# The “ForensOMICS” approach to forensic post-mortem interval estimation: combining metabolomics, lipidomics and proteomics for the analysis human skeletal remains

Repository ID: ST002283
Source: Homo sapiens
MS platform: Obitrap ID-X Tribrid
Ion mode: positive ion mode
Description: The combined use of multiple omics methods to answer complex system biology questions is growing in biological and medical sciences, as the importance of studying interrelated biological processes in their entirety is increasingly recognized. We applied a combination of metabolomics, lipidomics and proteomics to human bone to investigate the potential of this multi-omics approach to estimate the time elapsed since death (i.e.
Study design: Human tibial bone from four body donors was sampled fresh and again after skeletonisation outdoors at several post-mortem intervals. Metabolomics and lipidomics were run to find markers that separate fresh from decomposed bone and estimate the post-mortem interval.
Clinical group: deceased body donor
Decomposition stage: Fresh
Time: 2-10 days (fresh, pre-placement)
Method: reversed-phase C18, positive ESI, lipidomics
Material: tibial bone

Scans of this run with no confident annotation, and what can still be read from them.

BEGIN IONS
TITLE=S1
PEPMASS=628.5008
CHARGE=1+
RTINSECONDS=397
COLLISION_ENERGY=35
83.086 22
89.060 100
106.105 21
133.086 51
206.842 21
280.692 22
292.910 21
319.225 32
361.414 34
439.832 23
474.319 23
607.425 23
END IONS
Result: Ion C32H70NO10+, likely [M+NH4]+ of C32H66O10; structure open.

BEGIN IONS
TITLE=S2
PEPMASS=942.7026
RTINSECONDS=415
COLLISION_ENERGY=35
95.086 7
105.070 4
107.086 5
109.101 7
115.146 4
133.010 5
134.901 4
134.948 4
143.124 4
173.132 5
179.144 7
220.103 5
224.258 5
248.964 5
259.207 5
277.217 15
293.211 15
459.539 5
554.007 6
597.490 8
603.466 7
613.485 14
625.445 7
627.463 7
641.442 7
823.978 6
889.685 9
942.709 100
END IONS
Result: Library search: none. Formula: undetermined. Fragments with one fitting formula: 173.132 C13H17+, 109.101 C8H13+, 107.086 C8H11+, 105.070 C8H9+, 95.086 C7H11+. The spectrum may be mixed.

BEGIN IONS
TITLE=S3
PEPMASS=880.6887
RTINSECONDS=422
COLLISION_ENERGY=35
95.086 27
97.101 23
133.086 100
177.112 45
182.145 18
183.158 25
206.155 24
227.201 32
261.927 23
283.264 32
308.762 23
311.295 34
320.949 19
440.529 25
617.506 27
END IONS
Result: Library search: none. Formula: undetermined. Fragments with one fitting formula: 97.101 C7H13+, 95.086 C7H11+.

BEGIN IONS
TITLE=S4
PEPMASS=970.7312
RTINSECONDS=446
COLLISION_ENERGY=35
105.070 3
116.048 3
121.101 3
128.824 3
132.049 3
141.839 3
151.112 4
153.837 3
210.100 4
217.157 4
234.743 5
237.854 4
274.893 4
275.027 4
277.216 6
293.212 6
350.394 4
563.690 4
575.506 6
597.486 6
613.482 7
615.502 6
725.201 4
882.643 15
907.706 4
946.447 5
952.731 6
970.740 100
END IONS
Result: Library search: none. Formula: undetermined. Fragments with one fitting formula: 151.112 C10H15O+, 121.101 C9H13+, 105.070 C8H9+.

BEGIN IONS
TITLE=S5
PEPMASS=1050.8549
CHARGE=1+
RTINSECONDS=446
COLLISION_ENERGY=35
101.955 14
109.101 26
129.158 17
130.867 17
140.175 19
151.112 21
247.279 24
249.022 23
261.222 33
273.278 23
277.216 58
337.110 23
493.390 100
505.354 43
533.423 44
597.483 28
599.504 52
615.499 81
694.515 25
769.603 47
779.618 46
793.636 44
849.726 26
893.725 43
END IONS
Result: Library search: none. Formula: undetermined. Fragments with one fitting formula: 151.112 C10H15O+, 109.101 C8H13+.

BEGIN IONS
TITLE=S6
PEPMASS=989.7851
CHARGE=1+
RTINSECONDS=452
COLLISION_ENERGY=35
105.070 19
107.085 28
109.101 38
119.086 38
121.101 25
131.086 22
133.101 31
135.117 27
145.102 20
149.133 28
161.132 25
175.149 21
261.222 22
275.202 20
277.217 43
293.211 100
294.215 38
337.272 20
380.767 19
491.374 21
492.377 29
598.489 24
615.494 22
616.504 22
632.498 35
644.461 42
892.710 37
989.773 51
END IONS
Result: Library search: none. Formula: undetermined. Fragments with one fitting formula: 161.132 C12H17+, 149.133 C11H17+, 145.102 C11H13+, 135.117 C10H15+, 131.086 C10H11+, 121.101 C9H13+, 119.086 C9H11+, 109.101 C8H13+, 107.085 C8H11+, 105.070 C8H9+.

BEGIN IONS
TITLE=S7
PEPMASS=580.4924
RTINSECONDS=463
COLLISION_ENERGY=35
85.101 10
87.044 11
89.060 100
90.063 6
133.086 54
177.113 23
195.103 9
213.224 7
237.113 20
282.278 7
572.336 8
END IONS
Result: Ion C35H66NO5+, likely [M+NH4]+ of C35H62O5; structure open. Estimated probability 0.86.
Fragment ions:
  85.101 C6H13+
  87.044 C4H7O2+
  195.103 C11H15O3+
  237.113 C13H17O4+
  282.278 C18H36NO+

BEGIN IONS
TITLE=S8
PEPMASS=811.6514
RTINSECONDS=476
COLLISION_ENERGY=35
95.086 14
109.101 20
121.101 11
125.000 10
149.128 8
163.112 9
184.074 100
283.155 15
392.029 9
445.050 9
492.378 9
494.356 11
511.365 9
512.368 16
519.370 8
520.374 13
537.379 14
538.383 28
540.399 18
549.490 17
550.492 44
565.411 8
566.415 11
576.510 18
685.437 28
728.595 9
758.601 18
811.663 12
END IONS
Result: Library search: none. Formula: undetermined. Fragments with one fitting formula: 163.112 C11H15O+, 149.128 C6H17N2O2+, 121.101 C9H13+, 109.101 C8H13+, 95.086 C7H11+.

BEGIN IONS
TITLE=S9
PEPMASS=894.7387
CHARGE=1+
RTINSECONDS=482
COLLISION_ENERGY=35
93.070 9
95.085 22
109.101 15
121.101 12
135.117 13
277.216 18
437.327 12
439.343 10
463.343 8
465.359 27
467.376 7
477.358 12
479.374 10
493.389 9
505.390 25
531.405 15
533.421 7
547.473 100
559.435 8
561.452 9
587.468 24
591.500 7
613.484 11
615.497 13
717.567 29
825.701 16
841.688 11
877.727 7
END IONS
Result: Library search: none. Formula: undetermined. Fragments with one fitting formula: 135.117 C10H15+, 121.101 C9H13+, 109.101 C8H13+, 95.085 C7H11+, 93.070 C7H9+.

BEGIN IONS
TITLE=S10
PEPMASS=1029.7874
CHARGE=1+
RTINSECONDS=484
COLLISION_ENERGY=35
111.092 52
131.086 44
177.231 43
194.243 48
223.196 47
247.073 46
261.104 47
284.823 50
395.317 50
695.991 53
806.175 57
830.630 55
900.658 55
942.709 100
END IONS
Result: Best ion formula, uncertain: C67H106NaO6+. This ion alone may not settle the call. Much of the strong signal is not assigned to this ion.

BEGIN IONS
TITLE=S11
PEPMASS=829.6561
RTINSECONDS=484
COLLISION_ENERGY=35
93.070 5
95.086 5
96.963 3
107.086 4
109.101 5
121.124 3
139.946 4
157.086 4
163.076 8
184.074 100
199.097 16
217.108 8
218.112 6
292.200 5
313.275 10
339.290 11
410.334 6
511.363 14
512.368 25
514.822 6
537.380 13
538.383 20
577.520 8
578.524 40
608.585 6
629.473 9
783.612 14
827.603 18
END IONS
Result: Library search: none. Formula: undetermined. Fragments with one fitting formula: 95.086 C7H11+, 93.070 C7H9+. The spectrum may be mixed.

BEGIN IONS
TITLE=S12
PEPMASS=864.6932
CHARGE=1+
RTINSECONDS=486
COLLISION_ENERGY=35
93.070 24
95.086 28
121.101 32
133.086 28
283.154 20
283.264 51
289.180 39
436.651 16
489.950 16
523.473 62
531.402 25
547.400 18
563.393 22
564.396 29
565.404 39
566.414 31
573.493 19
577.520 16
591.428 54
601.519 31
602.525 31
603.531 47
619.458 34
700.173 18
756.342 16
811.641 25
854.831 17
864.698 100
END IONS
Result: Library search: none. Formula: undetermined. Fragments with one fitting formula: 121.101 C9H13+, 95.086 C7H11+, 93.070 C7H9+.

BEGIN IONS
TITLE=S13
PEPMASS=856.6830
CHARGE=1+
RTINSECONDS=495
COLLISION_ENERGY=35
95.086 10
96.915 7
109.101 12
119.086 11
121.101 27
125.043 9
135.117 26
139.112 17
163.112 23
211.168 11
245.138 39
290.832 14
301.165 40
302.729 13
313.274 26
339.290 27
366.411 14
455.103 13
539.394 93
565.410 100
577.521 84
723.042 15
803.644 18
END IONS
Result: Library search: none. Formula: undetermined. Fragments with one fitting formula: 163.112 C11H15O+, 139.112 C9H15O+, 135.117 C10H15+, 121.101 C9H13+, 119.086 C9H11+, 109.101 C8H13+, 95.086 C7H11+.

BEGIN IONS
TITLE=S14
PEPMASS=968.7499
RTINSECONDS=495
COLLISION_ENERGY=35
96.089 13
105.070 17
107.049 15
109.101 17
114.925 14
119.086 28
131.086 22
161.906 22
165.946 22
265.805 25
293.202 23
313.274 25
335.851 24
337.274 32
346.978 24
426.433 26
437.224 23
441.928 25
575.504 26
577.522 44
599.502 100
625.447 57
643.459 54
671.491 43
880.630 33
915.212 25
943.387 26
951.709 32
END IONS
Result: Best ion formula, uncertain: C57H103NNaO9+. This ion alone may not settle the call. Estimated probability 0.67. The spectrum may be mixed.
Fragment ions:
  105.070 C8H9+
  107.049 C7H7O+
  109.101 C8H13+
  119.086 C9H11+
  131.086 C10H11+
  313.274 C19H37O3+
  337.274 C21H37O3+
  575.504 C37H67O4+
  643.459 C39H63O7+
  671.491 C41H67O7+

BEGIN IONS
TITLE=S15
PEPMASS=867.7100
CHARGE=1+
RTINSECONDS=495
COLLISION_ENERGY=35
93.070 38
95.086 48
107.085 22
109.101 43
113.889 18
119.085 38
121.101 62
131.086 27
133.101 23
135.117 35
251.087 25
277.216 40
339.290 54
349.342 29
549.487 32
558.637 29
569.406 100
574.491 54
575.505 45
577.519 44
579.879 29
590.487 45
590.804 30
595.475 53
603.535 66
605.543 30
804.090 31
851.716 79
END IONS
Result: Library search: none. Formula: undetermined. Fragments with one fitting formula: 135.117 C10H15+, 131.086 C10H11+, 121.101 C9H13+, 119.085 C9H11+, 109.101 C8H13+, 107.085 C8H11+, 95.086 C7H11+, 93.070 C7H9+.

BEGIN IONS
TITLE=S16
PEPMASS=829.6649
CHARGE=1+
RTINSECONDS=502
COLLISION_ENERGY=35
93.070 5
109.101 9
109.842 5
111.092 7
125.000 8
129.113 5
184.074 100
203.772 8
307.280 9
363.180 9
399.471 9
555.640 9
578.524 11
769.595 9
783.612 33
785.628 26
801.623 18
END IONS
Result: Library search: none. Formula: undetermined. Fragments with one fitting formula: 111.092 C6H11N2+, 109.101 C8H13+.

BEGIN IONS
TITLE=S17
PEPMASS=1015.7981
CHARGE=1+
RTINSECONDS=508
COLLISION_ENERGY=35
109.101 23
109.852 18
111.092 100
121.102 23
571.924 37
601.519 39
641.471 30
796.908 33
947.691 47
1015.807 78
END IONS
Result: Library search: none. Formula: undetermined. Fragments with one fitting formula: 121.102 C9H13+, 111.092 C6H11N2+, 109.101 C8H13+.

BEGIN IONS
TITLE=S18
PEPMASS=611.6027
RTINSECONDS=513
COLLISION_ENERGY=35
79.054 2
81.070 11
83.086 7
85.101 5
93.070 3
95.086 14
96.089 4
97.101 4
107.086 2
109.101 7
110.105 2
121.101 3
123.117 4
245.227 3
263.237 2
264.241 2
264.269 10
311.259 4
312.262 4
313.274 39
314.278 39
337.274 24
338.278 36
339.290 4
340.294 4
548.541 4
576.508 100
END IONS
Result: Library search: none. Formula: undetermined. Fragments with one fitting formula: 109.101 C8H13+, 95.086 C7H11+, 83.086 C6H11+, 81.070 C6H9+. The spectrum may be mixed.

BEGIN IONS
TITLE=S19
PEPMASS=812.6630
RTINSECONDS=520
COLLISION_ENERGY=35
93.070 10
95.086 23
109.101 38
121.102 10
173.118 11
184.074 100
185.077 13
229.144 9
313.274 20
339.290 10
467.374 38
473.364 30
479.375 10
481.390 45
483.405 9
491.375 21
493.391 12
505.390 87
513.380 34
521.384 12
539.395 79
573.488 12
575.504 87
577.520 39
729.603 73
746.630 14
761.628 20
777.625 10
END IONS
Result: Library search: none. Formula: undetermined. Fragments with one fitting formula: 173.118 C9H17O3+, 121.102 C9H13+, 109.101 C8H13+, 95.086 C7H11+, 93.070 C7H9+.
